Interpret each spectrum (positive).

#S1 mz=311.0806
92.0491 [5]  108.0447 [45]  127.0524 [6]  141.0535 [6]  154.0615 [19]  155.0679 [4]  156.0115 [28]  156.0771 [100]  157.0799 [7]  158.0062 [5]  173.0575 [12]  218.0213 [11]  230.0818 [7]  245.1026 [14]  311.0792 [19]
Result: [M+H]+ of C12H14N4O4S, probably Sulfadimethoxine, COc1cc(NS(=O)(=O)c2ccc(N)cc2)nc(OC)n1. Class: Benzene and substituted derivatives. Estimated probability 0.78. Retention time: 4.7 min.
Structure candidates for C12H14N4O4S [M+H]+, most likely first: Sulfadimethoxine, COc1cc(NS(=O)(=O)c2ccc(N)cc2)nc(OC)n1 0.78; sulphamoprine, COc1cc(OC)nc(NS(=O)(=O)c2ccc(N)cc2)n1 0.09; Sulfadoxine, COc1ncnc(NS(=O)(=O)c2ccc(N)cc2)c1OC 0.05; not listed 0.08
Peak formulas, by exact mass: m/z 311.0792 C12H15N4O4S+ (precursor); m/z 245.1026 C12H13N4O2+ loss of H2O2S; m/z 156.0771 C6H10N3O2+; m/z 156.0115 C6H6NO2S+; m/z 154.0615 C6H8N3O2+; m/z 141.0535 C7H9O3+; m/z 127.0524 C10H7+; m/z 108.0447 C6H6NO+; m/z 92.0491 C6H6N+

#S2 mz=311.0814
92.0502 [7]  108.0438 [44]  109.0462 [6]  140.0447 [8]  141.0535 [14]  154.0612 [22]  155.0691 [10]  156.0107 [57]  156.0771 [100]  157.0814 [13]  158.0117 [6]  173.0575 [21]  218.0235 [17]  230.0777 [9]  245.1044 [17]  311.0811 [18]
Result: [M+H]+ of C12H14N4O4S, probably Sulfadimethoxine, COc1cc(NS(=O)(=O)c2ccc(N)cc2)nc(OC)n1. Estimated probability 0.78. Retention time: 4.8 min.
Structure candidates for C12H14N4O4S [M+H]+, most likely first: Sulfadimethoxine, COc1cc(NS(=O)(=O)c2ccc(N)cc2)nc(OC)n1 0.78; sulphamoprine, COc1cc(OC)nc(NS(=O)(=O)c2ccc(N)cc2)n1 0.09; Sulfadoxine, COc1ncnc(NS(=O)(=O)c2ccc(N)cc2)c1OC 0.05; not listed 0.08
Peak formulas, by exact mass: m/z 311.0811 C12H15N4O4S+ (precursor); m/z 245.1044 C12H13N4O2+ loss of H2O2S; m/z 218.0235 C6H8N3O4S+ loss of C6H7N; m/z 156.0771 C6H10N3O2+; m/z 156.0107 C6H6NO2S+; m/z 155.0691 C8H11O3+; m/z 154.0612 C6H8N3O2+; m/z 141.0535 C7H9O3+; m/z 140.0447 C5H6N3O2+; m/z 108.0438 C6H6NO+; m/z 92.0502 C6H6N+

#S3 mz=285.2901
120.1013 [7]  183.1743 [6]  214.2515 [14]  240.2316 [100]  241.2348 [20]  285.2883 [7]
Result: [M+H]+ of C17H36N2O; probably N-[3-(Dimethylamino)propyl]dodecanamide, CCCCCCCCCCCC(=O)NCCCN(C)C or a near isomer. Class: Fatty Acyls. Estimated probability 0.88. Retention time: 6.3 min.
Structure candidates for C17H36N2O [M+H]+, most likely first: N-[3-(Dimethylamino)propyl]dodecanamide, CCCCCCCCCCCC(=O)NCCCN(C)C 0.88; not listed 0.12
Peak formulas, by exact mass: m/z 285.2883 C17H37N2O+ (precursor); m/z 240.2316 C15H30NO+ loss of C2H7N; m/z 214.2515 C14H32N+ loss of C3H5NO; m/z 183.1743 C12H23O+

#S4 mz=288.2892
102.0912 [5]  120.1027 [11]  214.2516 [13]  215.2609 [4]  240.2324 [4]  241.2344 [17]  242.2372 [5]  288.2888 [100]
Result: The ion is C17H38NO2+. Estimated probability 1.00. Retention time: 6.3 min.
Peak formulas, by exact mass: m/z 288.2888 C17H38NO2+ (precursor); m/z 240.2324 C15H30NO+ loss of C2H8O; m/z 214.2516 C14H32N+ loss of C3H6O2; m/z 120.1027 C5H14NO2+; m/z 102.0912 C5H12NO+

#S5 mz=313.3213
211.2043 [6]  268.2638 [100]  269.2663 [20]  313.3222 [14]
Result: [M+H]+ of C19H40N2O; probably N-[3-(dimethylamino)propyl]tetradecanamide, CCCCCCCCCCCCCC(=O)NCCCN(C)C or a near isomer. Estimated probability 0.81. Retention time: 7.0 min.
Structure candidates for C19H40N2O [M+H]+, most likely first: N-[3-(dimethylamino)propyl]tetradecanamide, CCCCCCCCCCCCCC(=O)NCCCN(C)C 0.81; not listed 0.19
Peak formulas, by exact mass: m/z 313.3222 C19H41N2O+ (precursor); m/z 268.2638 C17H34NO+ loss of C2H7N; m/z 211.2043 C14H27O+

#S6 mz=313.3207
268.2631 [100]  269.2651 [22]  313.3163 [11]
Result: [M+H]+ of C19H40N2O; probably N-[3-(dimethylamino)propyl]tetradecanamide, CCCCCCCCCCCCCC(=O)NCCCN(C)C or a near isomer. Class: Fatty Acyls. Estimated probability 0.81. Retention time: 7.1 min.
Structure candidates for C19H40N2O [M+H]+, most likely first: N-[3-(dimethylamino)propyl]tetradecanamide, CCCCCCCCCCCCCC(=O)NCCCN(C)C 0.81; not listed 0.19
Peak formulas, by exact mass: m/z 268.2631 C17H34NO+ loss of C2H7N

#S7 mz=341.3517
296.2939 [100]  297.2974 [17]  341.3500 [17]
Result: Best ion formula, uncertain: C21H45N2O+. Estimated probability 0.63. Retention time: 7.9 min.
Structure candidates for C21H44N2O [M+H]+, most likely first: N-[3-(dimethylamino)propyl]hexadecanamide, CCCCCCCCCCCCCCCC(=O)NCCCN(C)C 0.22; N-[2-(dimethylamino)ethyl]heptadecanamide, CCCCCCCCCCCCCCCCC(=O)NCCN(C)C 0.07; not listed 0.71
Peak formulas, by exact mass: m/z 341.3500 C21H45N2O+ (precursor); m/z 296.2939 C19H38NO+ loss of C2H7N

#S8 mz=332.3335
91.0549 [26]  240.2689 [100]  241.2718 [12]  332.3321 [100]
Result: Tentatively dodecyl-[(4-ethylphenyl)methyl]-dimethylazanium, CCCCCCCCCCCC[N+](C)(C)Cc1ccc(CC)cc1 or a related isomer (C23H42N, [M]+). This scan alone may not settle the call. Estimated probability 0.53. Retention time: 8.4 min.
Structure candidates for C23H42N [M]+, most likely first: dodecyl-[(4-ethylphenyl)methyl]-dimethylazanium, CCCCCCCCCCCC[N+](C)(C)Cc1ccc(CC)cc1 0.53; not listed 0.47
Peak formulas, by exact mass: m/z 332.3321 C23H42N+ (precursor); m/z 240.2689 C16H34N+ loss of C7H8; m/z 91.0549 C7H7+

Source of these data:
Study organism: Homo sapiens
MS platform: maXis
Health: no asthma
Material: child mattress dust
Study: Mattress Dust
Accession: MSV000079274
